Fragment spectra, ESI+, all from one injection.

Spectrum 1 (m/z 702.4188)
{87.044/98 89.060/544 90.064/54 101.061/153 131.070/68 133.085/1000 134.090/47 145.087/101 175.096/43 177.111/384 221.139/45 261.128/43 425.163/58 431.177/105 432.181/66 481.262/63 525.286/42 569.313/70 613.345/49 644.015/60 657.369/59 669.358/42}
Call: By mass alone: 89.060 C4H9O2+, 87.044 C4H7O2+. Commonly read as 89.060 (polyethylene glycol unit), though other structures fit. Retention 4.5 min.

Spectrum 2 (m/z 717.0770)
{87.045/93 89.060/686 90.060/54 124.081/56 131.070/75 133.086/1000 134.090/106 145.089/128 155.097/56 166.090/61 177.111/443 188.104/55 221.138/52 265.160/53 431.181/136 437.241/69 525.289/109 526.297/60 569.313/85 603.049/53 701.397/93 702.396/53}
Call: By mass alone: 133.086 C6H13O3+, 131.070 C6H11O3+. Commonly read as 133.086 (polyethylene glycol unit), though other structures fit. Retention 4.5 min.

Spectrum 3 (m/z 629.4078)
{105.034/65 [C7H5O+] 137.133/259 [C10H17+] 148.040/136 [C8H6NO2+] 154.160/170 [C10H20N+] 177.069/62 [C14H9+] 207.185/54 [C13H23N2+] 208.172/81 209.173/134 258.185/89 [C17H24NO+] 300.205/78 301.203/67 [C17H25N4O+] 302.185/58 [C17H24N3O2+] 354.220/62 [C26H28N+] 355.202/83 [C21H27N2O3+] 372.232/115 [C26H30NO+] 373.213/214 [C21H29N2O4+] 405.221/200 422.245/152 423.242/115 [C29H31N2O+] 507.371/60 [C36H47N2+] 508.355/116 629.405/1000 [precursor]}
Call: C38H53N4O4+; most likely C38H52N4O4 as [M+H]+. No structure assigned. (p = 0.77). Retention 6.0 min.

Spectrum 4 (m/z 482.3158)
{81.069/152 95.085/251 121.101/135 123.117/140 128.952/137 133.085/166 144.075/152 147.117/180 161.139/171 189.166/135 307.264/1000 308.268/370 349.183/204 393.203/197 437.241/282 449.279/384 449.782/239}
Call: By mass alone: 161.139 C6H17N4O+, 147.117 C11H15+, 123.117 C9H15+, 121.101 C9H13+. Retention 7.9 min.

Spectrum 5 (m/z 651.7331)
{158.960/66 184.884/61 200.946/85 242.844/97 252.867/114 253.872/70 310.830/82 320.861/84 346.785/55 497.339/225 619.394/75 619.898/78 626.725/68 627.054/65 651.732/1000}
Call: Likely inorganic or metal-containing ion. (p = 0.65). Retention 9.2 min.

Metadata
Source given for the study: Marine Sediment
MS platform: impact
Extract: 50% methanol
Material: marine reef sediment
Method: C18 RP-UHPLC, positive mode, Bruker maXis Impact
Study: SEED Sediment Samples Dec 2018
Repository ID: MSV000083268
